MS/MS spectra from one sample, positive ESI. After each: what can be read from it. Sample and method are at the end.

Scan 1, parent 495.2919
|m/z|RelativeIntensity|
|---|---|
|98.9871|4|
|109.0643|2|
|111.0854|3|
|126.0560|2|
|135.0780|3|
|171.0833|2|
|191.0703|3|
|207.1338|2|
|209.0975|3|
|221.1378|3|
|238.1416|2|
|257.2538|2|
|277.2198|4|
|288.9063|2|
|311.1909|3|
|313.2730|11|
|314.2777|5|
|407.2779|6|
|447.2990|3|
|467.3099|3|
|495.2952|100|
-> Best ion formula, uncertain: C26H40N4NaO4+. This ion alone may not settle the call. Confidence 0.50. RT 351 s.
Peak formulas, by exact mass: 109.0643 C7H9O+; 126.0560 C6H8NO2+; 135.0780 C7H12NaO+; 191.0703 C11H11O3+; 207.1338 C8H19N2O4+; 209.0975 C15H13O+; 238.1416 C11H21NNaO3+; 407.2779 C23H36N4NaO+ loss of C3H4O3; 447.2990 C24H39N4O4+ loss of C2HNa; 495.2952 C26H40N4NaO4+ (precursor)

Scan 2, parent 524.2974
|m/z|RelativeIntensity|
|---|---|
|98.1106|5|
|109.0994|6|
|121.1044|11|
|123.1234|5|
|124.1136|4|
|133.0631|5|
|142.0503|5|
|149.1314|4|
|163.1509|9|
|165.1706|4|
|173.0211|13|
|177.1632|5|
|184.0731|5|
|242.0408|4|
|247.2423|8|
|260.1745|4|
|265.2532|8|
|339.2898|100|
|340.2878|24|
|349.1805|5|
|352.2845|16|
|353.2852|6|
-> Ion C24H47NO9P+, likely [M+H]+ of C24H46NO9P; structure open. Confidence 0.91. RT 354 s.
Peak formulas, by exact mass: 142.0503 C6H8NO3+; 173.0211 C3H10O6P+; 177.1632 C13H21+; 184.0731 C5H15NO4P+; 247.2423 C18H31+; 265.2532 C18H33O+; 339.2898 C21H39O3+; 352.2845 C21H38NO3+

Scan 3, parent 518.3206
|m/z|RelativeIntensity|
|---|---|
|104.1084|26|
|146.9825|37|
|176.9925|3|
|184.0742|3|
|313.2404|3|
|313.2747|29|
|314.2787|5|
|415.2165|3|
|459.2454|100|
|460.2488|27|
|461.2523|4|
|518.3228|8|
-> The ion is C24H50NNaO7P+. A better scan would help confirm this. RT 360 s.

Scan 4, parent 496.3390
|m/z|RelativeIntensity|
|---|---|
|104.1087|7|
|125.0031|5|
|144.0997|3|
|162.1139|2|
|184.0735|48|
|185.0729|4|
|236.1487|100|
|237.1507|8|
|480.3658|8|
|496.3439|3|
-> The ion is C24H51NO7P+. RT 363 s.

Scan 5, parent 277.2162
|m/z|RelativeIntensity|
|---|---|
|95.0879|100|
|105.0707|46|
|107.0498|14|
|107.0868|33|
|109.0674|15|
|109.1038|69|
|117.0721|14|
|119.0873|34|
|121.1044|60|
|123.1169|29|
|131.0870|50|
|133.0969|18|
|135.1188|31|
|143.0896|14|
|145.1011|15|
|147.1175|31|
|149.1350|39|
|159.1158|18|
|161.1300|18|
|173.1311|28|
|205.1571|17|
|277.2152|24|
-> The ion is C18H29O2+. A better scan would help confirm this. Much of the strong signal is not assigned to this ion. RT 368 s.

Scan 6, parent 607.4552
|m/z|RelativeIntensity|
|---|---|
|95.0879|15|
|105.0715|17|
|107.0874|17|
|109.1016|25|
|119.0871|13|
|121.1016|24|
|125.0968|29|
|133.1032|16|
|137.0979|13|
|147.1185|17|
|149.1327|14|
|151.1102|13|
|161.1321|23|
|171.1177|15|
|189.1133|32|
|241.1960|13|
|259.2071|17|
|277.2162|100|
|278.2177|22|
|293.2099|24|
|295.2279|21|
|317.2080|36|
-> Best ion formula, uncertain: C36H63O7+. Confidence 0.76. RT 371 s.
Peak formulas, by exact mass: 109.1016 C8H13+; 121.1016 C9H13+; 125.0968 C8H13O+; 149.1327 C11H17+; 161.1321 C12H17+; 171.1177 C13H15+; 189.1133 C9H17O4+; 241.1960 C18H25+; 259.2071 C18H27O+; 277.2162 C18H29O2+; 295.2279 C18H31O3+

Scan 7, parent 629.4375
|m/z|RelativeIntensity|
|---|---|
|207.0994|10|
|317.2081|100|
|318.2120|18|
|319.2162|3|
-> Best ion formula, uncertain: C36H62NaO7+. This ion alone may not settle the call. Confidence 0.74. RT 372 s.
Peak formulas, by exact mass: 207.0994 C10H16NaO3+; 317.2081 C18H30NaO3+

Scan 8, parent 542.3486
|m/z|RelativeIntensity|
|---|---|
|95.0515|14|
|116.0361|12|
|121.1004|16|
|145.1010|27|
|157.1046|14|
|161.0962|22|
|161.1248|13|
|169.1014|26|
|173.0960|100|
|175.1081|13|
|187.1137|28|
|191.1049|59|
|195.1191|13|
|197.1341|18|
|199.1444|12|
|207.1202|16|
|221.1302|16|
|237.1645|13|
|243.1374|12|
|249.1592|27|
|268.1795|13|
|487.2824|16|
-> Best ion formula, uncertain: C32H48NO6+. A better scan would help confirm this. RT 394 s.

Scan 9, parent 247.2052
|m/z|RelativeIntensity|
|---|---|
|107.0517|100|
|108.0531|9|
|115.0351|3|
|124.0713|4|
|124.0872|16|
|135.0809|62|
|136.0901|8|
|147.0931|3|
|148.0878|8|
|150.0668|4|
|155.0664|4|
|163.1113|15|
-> Best ion formula, uncertain: C17H27O+. Much of the strong signal is not assigned to this ion. RT 398 s.

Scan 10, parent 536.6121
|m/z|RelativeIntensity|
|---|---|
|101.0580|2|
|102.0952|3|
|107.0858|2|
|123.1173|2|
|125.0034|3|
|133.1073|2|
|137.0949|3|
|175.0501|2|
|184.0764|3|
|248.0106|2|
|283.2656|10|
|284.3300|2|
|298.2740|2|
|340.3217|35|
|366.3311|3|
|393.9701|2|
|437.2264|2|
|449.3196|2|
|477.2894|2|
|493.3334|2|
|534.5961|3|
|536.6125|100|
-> Best ion formula, uncertain: C37H78N+. A better scan would help confirm this. RT 408 s.

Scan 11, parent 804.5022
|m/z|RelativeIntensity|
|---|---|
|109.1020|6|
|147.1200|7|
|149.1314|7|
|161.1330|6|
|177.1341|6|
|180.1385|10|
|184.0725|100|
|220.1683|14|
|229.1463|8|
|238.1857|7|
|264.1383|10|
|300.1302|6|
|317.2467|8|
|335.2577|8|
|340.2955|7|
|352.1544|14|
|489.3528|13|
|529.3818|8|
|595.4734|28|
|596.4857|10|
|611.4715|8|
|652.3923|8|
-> Low-mass fragments fit 161.1330 C12H17+, 109.1020 C8H13+. RT 416 s.

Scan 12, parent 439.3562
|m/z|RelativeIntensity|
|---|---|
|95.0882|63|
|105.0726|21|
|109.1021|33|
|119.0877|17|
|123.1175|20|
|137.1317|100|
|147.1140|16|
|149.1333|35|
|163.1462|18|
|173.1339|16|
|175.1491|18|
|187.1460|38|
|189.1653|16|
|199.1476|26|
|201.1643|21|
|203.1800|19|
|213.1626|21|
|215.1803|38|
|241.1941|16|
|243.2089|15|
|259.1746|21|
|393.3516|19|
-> Neutral losses: CH2O2 to 393.3516. Low-mass fragments fit 149.1333 C11H17+, 123.1175 C9H15+, 109.1021 C8H13+. RT 428 s.

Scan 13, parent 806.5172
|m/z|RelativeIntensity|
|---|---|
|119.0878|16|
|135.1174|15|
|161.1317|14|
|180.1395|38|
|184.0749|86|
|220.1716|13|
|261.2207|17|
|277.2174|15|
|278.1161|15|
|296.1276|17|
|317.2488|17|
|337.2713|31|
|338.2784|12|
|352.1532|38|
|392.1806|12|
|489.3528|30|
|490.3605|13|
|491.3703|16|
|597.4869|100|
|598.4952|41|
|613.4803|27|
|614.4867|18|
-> Low-mass fragments fit 135.1174 C10H15+. RT 431 s.

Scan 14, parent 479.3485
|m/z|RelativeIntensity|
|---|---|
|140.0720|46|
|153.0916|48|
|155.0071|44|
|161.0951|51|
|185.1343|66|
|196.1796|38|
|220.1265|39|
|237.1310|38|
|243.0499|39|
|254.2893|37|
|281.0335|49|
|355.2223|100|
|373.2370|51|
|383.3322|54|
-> The ion is C30H48NaO3+. This ion alone may not settle the call. RT 435 s.

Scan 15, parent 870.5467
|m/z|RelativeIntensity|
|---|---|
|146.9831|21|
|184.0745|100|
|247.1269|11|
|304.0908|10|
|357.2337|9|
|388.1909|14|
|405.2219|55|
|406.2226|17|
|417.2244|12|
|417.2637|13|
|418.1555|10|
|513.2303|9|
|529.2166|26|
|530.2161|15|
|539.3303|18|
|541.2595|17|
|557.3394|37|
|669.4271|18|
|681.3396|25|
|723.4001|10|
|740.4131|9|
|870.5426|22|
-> Best ion formula, uncertain: C46H81NO12P+. A better scan would help confirm this. Confidence 0.69. RT 436 s.
Peak formulas, by exact mass: 184.0745 C5H15NO4P+; 418.1555 C25H25NO3P+; 530.2161 C24H37NO10P+; 541.2595 C27H42O9P+; 740.4131 C38H63NO11P+; 870.5426 C46H81NO12P+ (precursor)

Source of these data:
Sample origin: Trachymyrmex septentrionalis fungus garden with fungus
Instrument: maXis
Sample metadata: material: fungus garden; method: C18 reverse phase, ESI positive, maXis Q-TOF; strain: JKS1884; extract: dichloromethane-methanol 2:1
Data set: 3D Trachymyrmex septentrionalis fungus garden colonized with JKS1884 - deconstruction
